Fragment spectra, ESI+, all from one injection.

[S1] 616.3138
105.0327 9 C7H5O+
161.1307 16
191.1419 9 C13H19O+
209.1318 18 C16H17+
213.1263 7 C15H17O+
227.1402 10
237.1246 8
251.1770 21 C19H23+
255.1366 11 C17H19O2+
255.1729 20 C18H23O+
269.1888 35 C19H25O+
279.1719 34 C20H23O+
297.1830 100 C20H25O2+
298.1898 11 C20H26O2+•
315.1935 20 C20H27O3+
329.2092 12 C21H29O3+
339.1931 7 C22H27O3+
357.2037 73 C22H29O4+
358.2061 12
375.2163 8
417.2238 26 C24H33O6+
479.2392 8 C29H35O6+
Ion C33H46NO10+, likely [M+NH4]+ of C33H42O10; structure open. Estimated probability 0.88. Eluted at 428 s.

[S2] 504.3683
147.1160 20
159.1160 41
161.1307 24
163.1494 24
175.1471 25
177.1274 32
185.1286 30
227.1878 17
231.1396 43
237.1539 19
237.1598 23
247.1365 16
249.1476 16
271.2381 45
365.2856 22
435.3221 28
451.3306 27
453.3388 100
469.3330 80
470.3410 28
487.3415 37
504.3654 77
Best ion formula, uncertain: C30H50NO5+. Eluted at 440 s.

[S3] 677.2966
105.0331 93 C7H5O+
187.1101 12 C13H15O+
211.1106 12 C15H15O+
237.1264 12 C17H17O+
253.1581 63 C18H21O+
267.1738 57 C19H23O+
271.1688 34
277.1568 20 C20H21O+
285.1843 35 C19H25O2+
295.1682 100 C20H23O2+
296.1724 13
313.1795 76
314.1813 11
327.1933 17 C21H27O3+
355.1897 29 C22H27O4+
399.1955 12
417.2048 53 C27H29O4+
435.2172 28
449.2296 15 C28H33O5+
477.2263 14 C29H33O6+
495.2369 17
537.2473 10 C31H37O8+
Ion C38H45O11+, likely [M+H]+ of C38H44O11; structure open. Estimated probability 0.82. Eluted at 446 s.

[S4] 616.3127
105.0325 7 C7H5O+
161.1306 11
191.1418 8 C13H19O+
209.1309 14 C16H17+
227.1410 8 C16H19O+
237.1267 8 C17H17O+
251.1786 16 C19H23+
255.1355 7 C17H19O2+
255.1726 15 C18H23O+
269.1875 34 C19H25O+
279.1727 31 C20H23O+
297.1829 100 C20H25O2+
298.1859 11
315.1949 17 C20H27O3+
329.2086 10 C21H29O3+
339.1929 10 C22H27O3+
357.2039 70 C22H29O4+
358.2084 9
375.2143 8 C22H31O5+
417.2255 25 C24H33O6+
479.2406 11 C29H35O6+
539.2642 8
Ion C33H46NO10+, likely [M+NH4]+ of C33H42O10; structure open. Estimated probability 0.88. Eluted at 430 s.

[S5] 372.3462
81.0714 10
83.0858 20 C6H11+
95.0853 16 C7H11+
97.1006 30 C7H13+
109.1010 14 C8H13+
111.1150 21
123.1161 9 C9H15+
125.1302 13
135.1161 8 C10H15+
141.1277 12
155.1410 10
179.1427 10 C12H19O+
193.1592 10
301.2847 15
309.3109 10
319.2964 48 C22H39O+ (2 H2O + NH3 lost)
320.3009 9
336.3235 31 C22H42NO+ (2 H2O lost)
337.3072 56 C22H41O2+ (H2O + NH3 lost)
354.3335 100 C22H44NO2+ (H2O lost)
355.3212 83
372.3410 9 C22H46NO3+ precursor
Ion C22H46NO3+, likely [M+H]+ of C22H45NO3; structure open. Estimated probability 0.86. Eluted at 433 s.

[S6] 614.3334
242.2825 26 C16H36N+
253.1559 62 C18H21O+
267.1743 28
271.1674 22 C18H23O2+
277.1557 45 C20H21O+
285.1835 47 C19H25O2+
295.1681 100 C20H23O2+
296.1671 11 C12H26NO7+
313.1786 65 C20H25O3+
345.2017 14
355.1893 16 C22H27O4+
373.2007 12 C25H27NO2+•
399.1936 50
407.2186 62 C26H31O4+
408.2218 14
417.2043 68
418.2068 11
435.2173 34
457.2556 14 C27H37O6+
467.2404 17 C28H35O6+
495.2347 15 C29H35O7+
597.3028 41 C34H45O9+ (NH3 lost)
Best ion formula, uncertain: C34H48NO9+. Another ion of the same compound would help confirm this. Estimated probability 0.68. Eluted at 432 s.

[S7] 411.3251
109.1009 3 C8H13+
119.0833 2
145.1010 3 C11H13+
147.1148 4
159.1172 5
161.1334 6
163.1472 2 C12H19+
173.1321 4 C13H17+
177.1247 4
184.0722 6
187.1466 10 C14H19+
189.1685 3
201.1640 3
203.1429 4
205.1577 10 C14H21O+
207.1761 3
233.1880 5 C16H25O+
369.3083 3
375.3028 3 C28H39+ (2 H2O lost)
393.3134 23 C28H41O+ (H2O lost)
394.3109 3
411.3235 100 C28H43O2+ precursor
Ion C28H43O2+, likely [M+H]+ of C28H42O2; structure open. Estimated probability 0.83. Eluted at 427 s.

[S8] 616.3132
105.0322 8 C7H5O+
161.1314 9
191.1419 6 C13H19O+
209.1317 16 C16H17+
213.1250 6
227.1428 8
237.1252 8 C17H17O+
251.1789 19 C19H23+
255.1355 8 C17H19O2+
255.1732 14 C18H23O+
269.1882 31 C19H25O+
279.1726 34 C20H23O+
297.1835 100 C20H25O2+
298.1859 12
315.1931 14 C20H27O3+
329.2077 10 C21H29O3+
339.1942 8 C22H27O3+
357.2054 68 C22H29O4+
358.2080 9
375.2148 9 C22H31O5+
417.2256 24 C24H33O6+
479.2408 11 C29H35O6+
Ion C33H46NO10+, likely [M+NH4]+ of C33H42O10; structure open. Estimated probability 0.88. Eluted at 430 s.

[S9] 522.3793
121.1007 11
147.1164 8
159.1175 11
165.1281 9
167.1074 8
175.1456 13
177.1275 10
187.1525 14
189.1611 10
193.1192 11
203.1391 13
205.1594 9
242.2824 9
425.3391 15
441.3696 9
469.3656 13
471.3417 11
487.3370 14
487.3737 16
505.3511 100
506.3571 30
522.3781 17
Best ion formula, uncertain: C30H52NO6+. Eluted at 432 s.

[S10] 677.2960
105.0333 100 C7H5O+
187.1116 11
211.1111 17 C15H15O+
237.1275 12
253.1578 56 C18H21O+
267.1732 61 C19H23O+
271.1693 34
277.1584 21
285.1843 27 C19H25O2+
295.1692 93
313.1783 71 C20H25O3+
327.1953 14
331.1893 10 C20H27O4+
355.1885 26 C22H27O4+
399.1958 12
417.2056 44
418.2109 9
435.2157 26 C27H31O5+
449.2305 17 C28H33O5+
477.2264 14
495.2353 14 C29H35O7+
537.2459 9 C31H37O8+
Ion C38H45O11+, likely [M+H]+ of C38H44O11; structure open. Estimated probability 0.82. Eluted at 445 s.

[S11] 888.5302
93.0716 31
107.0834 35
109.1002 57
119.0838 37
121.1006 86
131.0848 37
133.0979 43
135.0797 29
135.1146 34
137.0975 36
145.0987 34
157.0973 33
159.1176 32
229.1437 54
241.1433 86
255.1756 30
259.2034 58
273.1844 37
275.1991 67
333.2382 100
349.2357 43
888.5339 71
By mass alone: 135.0797 C9H11O+, 131.0848 C10H11+, 109.1002 C8H13+. Eluted at 435 s.

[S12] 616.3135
105.0332 10 C7H5O+
161.1322 15
191.1418 7 C13H19O+
209.1309 24 C16H17+
213.1257 6 C15H17O+
227.1424 9 C16H19O+
237.1257 9 C17H17O+
251.1776 20 C19H23+
255.1380 11
255.1723 16 C18H23O+
269.1886 40 C19H25O+
279.1734 38 C20H23O+
287.1979 6 C19H27O2+
297.1832 100 C20H25O2+
298.1888 13
315.1938 19 C20H27O3+
329.2116 9
339.1942 8 C22H27O3+
357.2048 61 C22H29O4+
358.2058 8
375.2150 8 C22H31O5+
417.2228 16 C24H33O6+
Ion C33H46NO10+, likely [M+NH4]+ of C33H42O10; structure open. Estimated probability 0.88. Eluted at 429 s.

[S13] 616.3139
105.0332 7 C7H5O+
161.1311 13
167.0697 8 C9H11O3+
191.1410 7 C13H19O+
209.1312 20 C16H17+
227.1418 9 C16H19O+
237.1280 9
251.1786 22 C19H23+
255.1366 9 C17H19O2+
255.1740 17
269.1890 37 C19H25O+
279.1728 39 C20H23O+
297.1847 100
298.1865 13
315.1942 23 C20H27O3+
329.2087 9 C21H29O3+
339.1946 10 C22H27O3+
357.2050 79 C22H29O4+
358.2056 11
375.2155 9 C22H31O5+
417.2246 28 C24H33O6+
479.2408 10 C29H35O6+
Ion C33H46NO10+, likely [M+NH4]+ of C33H42O10; structure open. Estimated probability 0.88. Eluted at 426 s.

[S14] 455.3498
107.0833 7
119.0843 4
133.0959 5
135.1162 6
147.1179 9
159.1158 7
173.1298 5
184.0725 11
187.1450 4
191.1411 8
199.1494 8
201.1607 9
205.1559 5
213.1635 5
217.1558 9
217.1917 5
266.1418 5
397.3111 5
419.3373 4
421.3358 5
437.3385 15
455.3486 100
Mass differences fit H2O to 437.3385. By mass alone: 159.1158 C12H15+, 135.1162 C10H15+, 133.0959 C5H13N2O2+, 119.0843 C9H11+. Eluted at 438 s.

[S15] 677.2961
105.0331 90 C7H5O+
187.1107 10 C13H15O+
211.1108 14 C15H15O+
237.1278 13
253.1561 48 C18H21O+
267.1734 57 C19H23O+
271.1681 35 C18H23O2+
277.1544 17
285.1826 24 C19H25O2+
295.1684 100 C20H23O2+
296.1722 12
313.1772 73 C20H25O3+
327.1945 16 C21H27O3+
355.1887 19 C22H27O4+
417.2035 51 C27H29O4+
435.2168 24
449.2317 15
477.2233 16 C29H33O6+
495.2362 15 C29H35O7+
537.2504 11
599.2618 11 C36H39O8+ (C2H6O3 lost)
677.2914 11 C38H45O11+ precursor
Ion C38H45O11+, likely [M+H]+ of C38H44O11; structure open. Estimated probability 0.82. Eluted at 442 s.

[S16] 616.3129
105.0326 8 C7H5O+
161.1311 13
209.1309 18 C16H17+
227.1406 10 C16H19O+
237.1257 7 C17H17O+
251.1767 16 C19H23+
255.1375 10 C17H19O2+
255.1722 17 C18H23O+
269.1887 38 C19H25O+
279.1740 34
297.1830 100 C20H25O2+
298.1867 12
315.1933 19 C20H27O3+
329.2077 9 C21H29O3+
339.1929 10 C22H27O3+
357.2042 69 C22H29O4+
358.2065 12
375.2177 7
417.2256 26 C24H33O6+
418.2235 7
479.2418 8
539.2606 6 C31H39O8+ (C2H7NO2 lost)
Ion C33H46NO10+, likely [M+NH4]+ of C33H42O10; structure open. Estimated probability 0.87. Eluted at 431 s.

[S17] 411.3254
109.0994 2
133.1020 2
135.1172 2
147.1172 4
149.1307 2 C11H17+
159.1163 4 C12H15+
161.1311 2
163.1474 2 C12H19+
173.1315 4 C13H17+
177.1266 5 C12H17O+
187.1464 12 C14H19+
189.1618 3 C14H21+
191.1425 3 C13H19O+
201.1631 3 C15H21+
203.1405 3
205.1571 9 C14H21O+
207.1728 2 C14H23O+
219.1710 2
233.1867 3
393.3115 20 C28H41O+ (H2O lost)
394.3187 6 C28H42O+•
411.3246 100 C28H43O2+ precursor
Ion C28H43O2+, likely [M+H]+ of C28H42O2; structure open. Estimated probability 0.85. Eluted at 432 s.

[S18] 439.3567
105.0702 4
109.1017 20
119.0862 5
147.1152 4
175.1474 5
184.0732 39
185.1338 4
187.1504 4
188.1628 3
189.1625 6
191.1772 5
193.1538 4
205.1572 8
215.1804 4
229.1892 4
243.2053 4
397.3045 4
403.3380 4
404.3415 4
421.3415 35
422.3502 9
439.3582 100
By mass alone: 147.1152 C11H15+. Eluted at 446 s.

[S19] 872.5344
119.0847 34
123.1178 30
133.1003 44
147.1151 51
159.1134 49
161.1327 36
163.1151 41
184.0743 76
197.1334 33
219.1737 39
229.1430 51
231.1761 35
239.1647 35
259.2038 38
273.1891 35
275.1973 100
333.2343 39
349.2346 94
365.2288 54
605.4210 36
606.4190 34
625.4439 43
By mass alone: 133.1003 C10H13+, 119.0847 C9H11+. Eluted at 434 s.

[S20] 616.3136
105.0328 10 C7H5O+
161.1315 13
209.1316 17 C16H17+
227.1412 9 C16H19O+
237.1261 9 C17H17O+
251.1782 20 C19H23+
255.1360 9 C17H19O2+
255.1737 16 C18H23O+
269.1894 34 C19H25O+
279.1734 36 C20H23O+
297.1850 100
298.1867 12
315.1931 17 C20H27O3+
329.2101 9 C21H29O3+
339.1919 9 C22H27O3+
357.2050 72 C22H29O4+
358.2064 9
375.2157 9 C22H31O5+
417.2253 24 C24H33O6+
477.2474 6
479.2438 9
539.2621 7 C31H39O8+ (C2H7NO2 lost)
Ion C33H46NO10+, likely [M+NH4]+ of C33H42O10; structure open. Estimated probability 0.88. Eluted at 427 s.

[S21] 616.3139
161.1313 9
191.1418 7 C13H19O+
209.1317 17 C16H17+
227.1407 8 C16H19O+
237.1256 8 C17H17O+
251.1776 18 C19H23+
255.1365 8 C17H19O2+
255.1730 19 C18H23O+
269.1882 32 C19H25O+
279.1729 35 C20H23O+
297.1843 100 C20H25O2+
298.1874 14
315.1937 18 C20H27O3+
329.2096 11 C21H29O3+
339.1936 9 C22H27O3+
357.2049 84 C22H29O4+
358.2076 13
375.2172 9
417.2250 32 C24H33O6+
477.2464 7 C26H37O8+
479.2412 11 C29H35O6+
539.2603 11 C31H39O8+ (C2H7NO2 lost)
Ion C33H46NO10+, likely [M+NH4]+ of C33H42O10; structure open. Estimated probability 0.88. Eluted at 427 s.

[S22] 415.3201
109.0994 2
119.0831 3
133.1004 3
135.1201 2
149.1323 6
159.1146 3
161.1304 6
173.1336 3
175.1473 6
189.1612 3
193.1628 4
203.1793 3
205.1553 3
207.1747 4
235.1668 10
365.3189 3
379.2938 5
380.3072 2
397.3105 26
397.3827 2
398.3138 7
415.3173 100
By mass alone: 133.1004 C10H13+. Eluted at 439 s.

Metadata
Organism or sample type: Euphorbia acanthothamnos
MS platform: maXis
Material: whole plant, pooled specimens
Setting: botanical garden greenhouse
Extract: ethyl acetate then acetonitrile
Method: LC-MS/MS reverse phase C18, ESI positive, qTOF maXis II
Project: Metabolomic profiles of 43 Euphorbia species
Keywords: Euphorbia, LC-MS
MassIVE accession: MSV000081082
